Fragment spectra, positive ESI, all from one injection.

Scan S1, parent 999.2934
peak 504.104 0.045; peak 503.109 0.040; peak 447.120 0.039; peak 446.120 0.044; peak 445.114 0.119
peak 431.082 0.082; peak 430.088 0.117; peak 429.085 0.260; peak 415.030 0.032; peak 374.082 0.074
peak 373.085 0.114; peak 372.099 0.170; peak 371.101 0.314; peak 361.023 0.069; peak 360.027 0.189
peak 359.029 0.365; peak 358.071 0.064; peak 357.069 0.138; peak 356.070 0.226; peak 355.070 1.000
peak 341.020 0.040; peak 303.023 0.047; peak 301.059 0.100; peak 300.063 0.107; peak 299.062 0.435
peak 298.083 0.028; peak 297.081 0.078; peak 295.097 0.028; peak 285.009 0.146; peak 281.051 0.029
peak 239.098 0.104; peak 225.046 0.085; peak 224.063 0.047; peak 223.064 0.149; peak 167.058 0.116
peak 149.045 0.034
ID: Likely siloxane background ion. (p = 0.95). tR 10.4 min.

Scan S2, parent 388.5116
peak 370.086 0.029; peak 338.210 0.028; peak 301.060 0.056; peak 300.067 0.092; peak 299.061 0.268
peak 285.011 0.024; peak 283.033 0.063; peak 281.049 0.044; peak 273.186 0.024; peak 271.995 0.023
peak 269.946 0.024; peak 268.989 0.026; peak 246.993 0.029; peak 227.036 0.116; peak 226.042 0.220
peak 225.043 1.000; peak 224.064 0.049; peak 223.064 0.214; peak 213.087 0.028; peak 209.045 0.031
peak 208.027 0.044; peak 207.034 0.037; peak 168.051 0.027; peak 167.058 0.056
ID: Likely siloxane background ion. (p = 0.95). tR 6.4 min.

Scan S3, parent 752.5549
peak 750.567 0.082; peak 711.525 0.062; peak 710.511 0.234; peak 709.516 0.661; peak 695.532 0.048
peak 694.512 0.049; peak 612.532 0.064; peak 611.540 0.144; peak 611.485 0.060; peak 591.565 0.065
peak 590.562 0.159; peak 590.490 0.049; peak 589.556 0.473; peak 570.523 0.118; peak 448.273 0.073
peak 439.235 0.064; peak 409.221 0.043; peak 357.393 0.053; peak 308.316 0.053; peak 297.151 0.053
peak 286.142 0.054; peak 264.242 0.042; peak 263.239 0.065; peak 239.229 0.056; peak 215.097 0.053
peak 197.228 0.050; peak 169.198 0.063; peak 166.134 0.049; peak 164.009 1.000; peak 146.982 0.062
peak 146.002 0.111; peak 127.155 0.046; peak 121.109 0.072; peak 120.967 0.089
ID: Precursor loses C3H6 to 710.511, C2H8NO4P to 611.540. Assigned ions: 710.511 C38H74NNaO7P+, 709.516 C39H75NaO7P+, 611.540 C39H72NaO3+, 164.009 C2H8NNaO4P+. Ion C41H80NNaO7P+, likely [M+Na]+ of C41H80NO7P; structure open. Class: Glycerophospholipids. (p = 0.91). tR 11.0 min.

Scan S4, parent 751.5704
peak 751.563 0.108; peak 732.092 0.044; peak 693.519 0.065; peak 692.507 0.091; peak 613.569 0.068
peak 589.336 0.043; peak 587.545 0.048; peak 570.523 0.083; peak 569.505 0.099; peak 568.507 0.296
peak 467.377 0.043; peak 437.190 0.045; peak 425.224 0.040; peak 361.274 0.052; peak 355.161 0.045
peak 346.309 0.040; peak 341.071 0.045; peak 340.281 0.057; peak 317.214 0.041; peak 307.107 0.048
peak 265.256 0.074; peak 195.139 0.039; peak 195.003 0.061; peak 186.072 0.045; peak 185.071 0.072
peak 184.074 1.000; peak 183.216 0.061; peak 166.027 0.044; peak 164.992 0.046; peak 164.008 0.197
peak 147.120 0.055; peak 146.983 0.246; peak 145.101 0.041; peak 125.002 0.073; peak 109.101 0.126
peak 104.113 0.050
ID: Ion formula probably C43H80N2O6P+. (p = 0.58). tR 7.0 min.

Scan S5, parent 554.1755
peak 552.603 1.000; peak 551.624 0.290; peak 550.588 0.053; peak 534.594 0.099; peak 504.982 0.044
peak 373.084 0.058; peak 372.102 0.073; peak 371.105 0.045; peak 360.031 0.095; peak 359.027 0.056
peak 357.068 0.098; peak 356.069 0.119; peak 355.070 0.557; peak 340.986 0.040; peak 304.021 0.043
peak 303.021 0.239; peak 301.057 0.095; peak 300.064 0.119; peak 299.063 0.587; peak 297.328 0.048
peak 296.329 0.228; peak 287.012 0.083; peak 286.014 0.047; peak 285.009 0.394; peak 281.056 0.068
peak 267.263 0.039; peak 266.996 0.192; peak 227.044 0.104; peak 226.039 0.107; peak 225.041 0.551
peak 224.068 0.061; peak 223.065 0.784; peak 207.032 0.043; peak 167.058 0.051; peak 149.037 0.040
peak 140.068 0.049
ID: Likely siloxane background ion. (p = 0.95). tR 7.7 min.

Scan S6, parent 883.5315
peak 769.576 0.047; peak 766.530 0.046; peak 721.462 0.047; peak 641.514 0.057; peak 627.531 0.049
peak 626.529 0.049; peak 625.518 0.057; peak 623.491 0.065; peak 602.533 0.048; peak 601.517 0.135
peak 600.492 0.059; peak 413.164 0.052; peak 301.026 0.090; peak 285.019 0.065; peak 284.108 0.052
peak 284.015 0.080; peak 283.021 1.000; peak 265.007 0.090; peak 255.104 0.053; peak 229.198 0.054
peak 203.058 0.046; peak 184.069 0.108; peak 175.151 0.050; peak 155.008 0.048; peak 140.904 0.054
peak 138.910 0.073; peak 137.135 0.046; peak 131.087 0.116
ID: Fragments: 265.007 C6H11NaO8P+, 131.087 C10H11+. Probably PI 36:3, C45H81O13P, as [M+Na]+. (p = 0.75). tR 6.9 min.

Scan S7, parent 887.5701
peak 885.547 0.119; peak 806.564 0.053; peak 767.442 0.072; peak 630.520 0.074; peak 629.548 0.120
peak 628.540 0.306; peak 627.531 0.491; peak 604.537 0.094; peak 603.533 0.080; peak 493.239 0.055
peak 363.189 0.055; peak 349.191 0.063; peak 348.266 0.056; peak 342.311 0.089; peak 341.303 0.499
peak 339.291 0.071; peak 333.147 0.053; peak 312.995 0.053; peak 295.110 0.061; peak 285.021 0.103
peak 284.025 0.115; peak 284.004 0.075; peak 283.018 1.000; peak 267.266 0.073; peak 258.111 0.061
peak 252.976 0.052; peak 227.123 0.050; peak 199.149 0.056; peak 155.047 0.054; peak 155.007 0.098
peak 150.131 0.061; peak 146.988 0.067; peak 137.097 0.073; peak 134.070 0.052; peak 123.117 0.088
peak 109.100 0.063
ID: No formula scored well. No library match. tR 8.0 min.

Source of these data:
MS platform: maXis
This injection: run type: blank; method: C18 reverse phase, ESI positive, maXis Q-TOF
Title: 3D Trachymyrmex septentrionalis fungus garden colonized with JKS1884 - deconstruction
